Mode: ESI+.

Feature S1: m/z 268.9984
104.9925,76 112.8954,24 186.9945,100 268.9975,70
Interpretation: Probably not a sample metabolite as such: salt cluster ion, C6H9O6Na4+. tR 0.4 min.

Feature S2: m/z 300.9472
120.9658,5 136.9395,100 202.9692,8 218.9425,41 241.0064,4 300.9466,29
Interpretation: Likely inorganic or metal-containing ion. tR 0.4 min.

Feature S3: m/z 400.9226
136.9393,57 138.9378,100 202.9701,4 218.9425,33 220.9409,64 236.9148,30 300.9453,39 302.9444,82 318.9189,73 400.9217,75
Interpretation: Likely inorganic or metal-containing ion. tR 0.4 min.

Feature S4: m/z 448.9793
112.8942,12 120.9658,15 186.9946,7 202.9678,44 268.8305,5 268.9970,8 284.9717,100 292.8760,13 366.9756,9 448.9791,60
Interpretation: Likely inorganic or metal-containing ion. tR 0.4 min.

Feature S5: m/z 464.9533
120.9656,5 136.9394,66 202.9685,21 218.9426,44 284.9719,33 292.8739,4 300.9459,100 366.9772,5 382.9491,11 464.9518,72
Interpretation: Likely inorganic or metal-containing ion. tR 0.4 min.

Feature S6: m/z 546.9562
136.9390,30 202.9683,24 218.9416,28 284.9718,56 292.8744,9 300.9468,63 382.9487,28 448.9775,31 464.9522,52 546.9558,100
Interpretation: Likely inorganic or metal-containing ion. tR 0.4 min.

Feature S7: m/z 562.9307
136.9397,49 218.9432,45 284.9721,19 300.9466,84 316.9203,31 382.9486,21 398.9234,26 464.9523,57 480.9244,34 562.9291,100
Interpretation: Likely inorganic or metal-containing ion. tR 0.4 min.

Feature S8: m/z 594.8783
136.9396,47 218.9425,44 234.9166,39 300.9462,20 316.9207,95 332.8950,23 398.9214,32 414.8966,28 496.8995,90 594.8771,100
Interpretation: Likely inorganic or metal-containing ion. tR 0.4 min.

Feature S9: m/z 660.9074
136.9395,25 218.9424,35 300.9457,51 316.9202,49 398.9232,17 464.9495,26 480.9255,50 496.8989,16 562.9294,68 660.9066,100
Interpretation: Likely inorganic or metal-containing ion. tR 0.4 min.

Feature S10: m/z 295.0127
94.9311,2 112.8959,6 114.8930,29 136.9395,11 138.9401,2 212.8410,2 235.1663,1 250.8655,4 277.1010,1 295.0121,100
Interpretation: Likely inorganic or metal-containing ion. tR 0.4 min.

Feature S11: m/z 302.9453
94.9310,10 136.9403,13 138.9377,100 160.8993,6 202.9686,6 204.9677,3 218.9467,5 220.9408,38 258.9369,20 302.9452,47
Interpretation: Likely inorganic or metal-containing ion. tR 0.4 min.

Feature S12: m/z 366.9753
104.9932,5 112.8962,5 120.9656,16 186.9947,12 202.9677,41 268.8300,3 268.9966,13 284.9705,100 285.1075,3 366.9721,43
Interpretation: Likely inorganic or metal-containing ion. tR 0.4 min.

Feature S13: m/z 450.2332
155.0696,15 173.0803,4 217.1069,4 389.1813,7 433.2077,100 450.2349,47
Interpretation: [M+NH4]+ of C20H32O10, probably 1,4,7,14,17,20-hexaoxacyclohexacosane-8,13,21,26-tetrone, O=C1CCCCC(=O)OCCOCCOC(=O)CCCCC(=O)OCCOCCO1. tR 0.4 min.
Assigned peaks: m/z 450.2349 C20H36NO10+ precursor; m/z 433.2077 C20H33O10+; m/z 389.1813 C18H29O9+; m/z 173.0803 C8H13O4+; m/z 155.0696 C8H11O3+
Structure candidates for C20H32O10 [M+NH4]+, most likely first: 0.74 1,4,7,14,17,20-hexaoxacyclohexacosane-8,13,21,26-tetrone, O=C1CCCCC(=O)OCCOCCOC(=O)CCCCC(=O)OCCOCCO1; 0.26 something else

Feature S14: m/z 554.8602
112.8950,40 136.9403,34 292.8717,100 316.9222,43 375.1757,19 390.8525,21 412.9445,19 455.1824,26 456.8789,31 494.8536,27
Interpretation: Likely inorganic or metal-containing ion. A better scan would help confirm this. tR 0.5 min.

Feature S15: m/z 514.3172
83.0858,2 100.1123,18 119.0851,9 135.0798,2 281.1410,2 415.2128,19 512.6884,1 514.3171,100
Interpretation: Tentative formulas, best first: C30H44NO6+, score 0.44. Low-mass fragments fit 119.0851 C9H11+, 100.1123 C6H14N+, 83.0858 C6H11+. tR 0.5 min.

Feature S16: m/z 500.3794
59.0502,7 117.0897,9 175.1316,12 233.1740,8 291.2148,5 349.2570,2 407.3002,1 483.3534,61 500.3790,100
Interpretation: Tentatively PPG (8), CC(O)COC(C)COC(C)COC(C)COC(C)COC(C)COC(C)COC(C)CO or a related isomer (C24H50O9, [M+NH4]+). tR 0.5 min.
Assigned peaks: m/z 500.3790 C24H54NO9+ precursor; m/z 483.3534 C24H51O9+; m/z 233.1740 C12H25O4+; m/z 175.1316 C9H19O3+; m/z 59.0502 C3H7O+
Structure candidates for C24H50O9 [M+NH4]+, most likely first: 0.20 PPG (8), CC(O)COC(C)COC(C)COC(C)COC(C)COC(C)COC(C)COC(C)CO; 0.07 CC(O)COC(C)COC(C)COC(C)COCC(C)OCC(C)OCC(C)OCC(C)O; 0.06 OCCCOCCCOCCCOCCCOCCCOCCCOCCCOCCCO; 0.67 something else

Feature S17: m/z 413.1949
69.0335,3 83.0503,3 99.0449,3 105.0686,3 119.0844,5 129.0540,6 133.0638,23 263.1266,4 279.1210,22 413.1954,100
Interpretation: Likely formula C24H28O6 ([M+H]+, ion C24H29O6+). tR 0.6 min.
Assigned peaks: m/z 413.1954 C24H29O6+ precursor; m/z 279.1210 C15H19O5+; m/z 263.1266 C15H19O4+; m/z 133.0638 C9H9O+; m/z 129.0540 C6H9O3+; m/z 119.0844 C9H11+; m/z 99.0449 C5H7O2+; m/z 83.0503 C5H7O+; m/z 69.0335 C4H5O+

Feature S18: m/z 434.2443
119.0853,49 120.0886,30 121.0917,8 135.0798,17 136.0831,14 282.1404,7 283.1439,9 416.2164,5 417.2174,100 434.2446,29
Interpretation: Ion formula probably C26H32N3O3+. A better scan would help confirm this. tR 0.6 min.
Assigned peaks: m/z 434.2446 C26H32N3O3+ precursor; m/z 417.2174 C26H29N2O3+; m/z 283.1439 C17H19N2O2+; m/z 135.0798 C9H11O+; m/z 119.0853 C9H11+

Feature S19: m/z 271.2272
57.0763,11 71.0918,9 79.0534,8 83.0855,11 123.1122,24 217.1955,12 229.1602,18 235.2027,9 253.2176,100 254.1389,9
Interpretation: Likely formula C16H30O3 ([M+H]+, ion C16H31O3+). tR 0.7 min.
Assigned peaks: m/z 253.2176 C16H29O2+; m/z 217.1955 C16H25+; m/z 83.0855 C6H11+; m/z 79.0534 C6H7+
Structure candidates for C16H30O3 [M+H]+, most likely first: 0.08 8-Oxohexadecanoic acid, CCCCCCCCC(=O)CCCCCCC(=O)O; 0.03 10-keto palmitic acid, CCCCCCC(=O)CCCCCCCCC(=O)O; 0.89 something else

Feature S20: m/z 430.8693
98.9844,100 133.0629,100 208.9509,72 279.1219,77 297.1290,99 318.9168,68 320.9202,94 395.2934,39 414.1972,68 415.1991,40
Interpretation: No confident match or formula. tR 0.7 min.

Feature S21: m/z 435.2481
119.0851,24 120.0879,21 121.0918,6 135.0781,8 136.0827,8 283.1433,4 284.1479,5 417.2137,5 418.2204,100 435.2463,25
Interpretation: Neutral losses: NH3 to 418.2204. Low-mass fragments fit 119.0851 C9H11+. tR 0.7 min.

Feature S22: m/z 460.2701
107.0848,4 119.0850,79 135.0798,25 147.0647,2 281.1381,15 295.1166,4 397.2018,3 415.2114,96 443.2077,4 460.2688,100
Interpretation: Ion formula probably C26H38NO6+. tR 0.7 min.
Assigned peaks: m/z 460.2688 C26H38NO6+ precursor; m/z 415.2114 C24H31O6+; m/z 281.1381 C15H21O5+; m/z 135.0798 C9H11O+; m/z 119.0850 C9H11+

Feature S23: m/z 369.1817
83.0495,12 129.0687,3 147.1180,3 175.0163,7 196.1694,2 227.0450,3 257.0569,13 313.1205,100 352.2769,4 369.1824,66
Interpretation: Ion formula probably C21H25N2O4+. tR 0.8 min.
Assigned peaks: m/z 369.1824 C21H25N2O4+ precursor; m/z 313.1205 C17H17N2O4+; m/z 257.0569 C13H9N2O4+; m/z 83.0495 C5H7O+

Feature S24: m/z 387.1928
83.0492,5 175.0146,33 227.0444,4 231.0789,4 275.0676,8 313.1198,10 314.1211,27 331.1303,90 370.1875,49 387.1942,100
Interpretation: Ion formula probably C21H27N2O5+. A better scan would help confirm this. tR 0.8 min.
Assigned peaks: m/z 387.1942 C21H27N2O5+ precursor; m/z 370.1875 C21H26N2O4+•; m/z 331.1303 C17H19N2O5+; m/z 313.1198 C17H17N2O4+; m/z 275.0676 C13H11N2O5+; m/z 83.0492 C5H7O+

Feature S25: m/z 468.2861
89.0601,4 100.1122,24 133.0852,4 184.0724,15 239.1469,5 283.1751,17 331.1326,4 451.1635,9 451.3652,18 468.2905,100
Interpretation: Low-mass fragments fit 100.1122 C6H14N+, 89.0601 C4H9O2+. Commonly read as 89.0601 (polyethylene glycol unit), though other structures fit. tR 0.8 min.

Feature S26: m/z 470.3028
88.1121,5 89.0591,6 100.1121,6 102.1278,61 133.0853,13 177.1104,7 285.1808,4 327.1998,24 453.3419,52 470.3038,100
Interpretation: Low-mass fragments fit 102.1278 C6H16N+, 100.1121 C6H14N+, 89.0591 C4H9O2+, 88.1121 C5H14N+. tR 0.8 min.

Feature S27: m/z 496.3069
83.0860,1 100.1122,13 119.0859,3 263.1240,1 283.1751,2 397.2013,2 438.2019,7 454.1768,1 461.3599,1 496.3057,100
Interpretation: Low-mass fragments fit 119.0859 C9H11+, 100.1122 C6H14N+, 83.0860 C6H11+. tR 0.8 min.

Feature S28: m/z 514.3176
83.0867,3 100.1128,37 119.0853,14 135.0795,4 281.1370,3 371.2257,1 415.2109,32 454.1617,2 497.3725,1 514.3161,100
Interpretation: Tentative formulas, best first: C30H44NO6+, score 0.48. Low-mass fragments fit 119.0853 C9H11+, 100.1128 C6H14N+, 83.0867 C6H11+. tR 0.8 min.

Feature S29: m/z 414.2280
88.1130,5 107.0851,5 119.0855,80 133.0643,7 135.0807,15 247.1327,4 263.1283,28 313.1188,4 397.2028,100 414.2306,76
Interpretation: Likely formula C24H28O5 ([M+NH4]+, ion C24H32NO5+). tR 0.9 min.
Assigned peaks: m/z 414.2306 C24H32NO5+ precursor; m/z 397.2028 C24H29O5+; m/z 263.1283 C15H19O4+; m/z 135.0807 C9H11O+; m/z 133.0643 C9H9O+; m/z 119.0855 C9H11+; m/z 107.0851 C8H11+

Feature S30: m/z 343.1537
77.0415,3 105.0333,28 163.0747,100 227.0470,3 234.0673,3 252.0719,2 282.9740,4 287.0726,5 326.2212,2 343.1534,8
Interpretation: Tentatively Di(propylene glycol) dibenzoate, CC(COCC(C)OC(=O)c1ccccc1)OC(=O)c1ccccc1 (C20H22O5, [M+H]+). A better scan would help confirm this. tR 0.9 min.
Assigned peaks: m/z 343.1534 C20H23O5+ precursor; m/z 163.0747 C10H11O2+; m/z 105.0333 C7H5O+
Structure candidates for C20H22O5 [M+H]+, most likely first: 0.56 Di(propylene glycol) dibenzoate, CC(COCC(C)OC(=O)c1ccccc1)OC(=O)c1ccccc1; 0.04 3-(3-benzoyloxypropoxy)propyl benzoate, O=C(OCCCOCCCOC(=O)c1ccccc1)c1ccccc1; 0.03 2-(2-benzoyloxypropoxy)propyl benzoate, CC(COC(=O)c1ccccc1)OCC(C)OC(=O)c1ccccc1; 0.37 something else

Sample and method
Source: Rattus norvegicus
Method: RP LC-QTOF
Material: plasma
Sex: Female
Treatment: 8 weeks exercise training
Strain: high responder to training (HRT)
Time: 106 week of age
Data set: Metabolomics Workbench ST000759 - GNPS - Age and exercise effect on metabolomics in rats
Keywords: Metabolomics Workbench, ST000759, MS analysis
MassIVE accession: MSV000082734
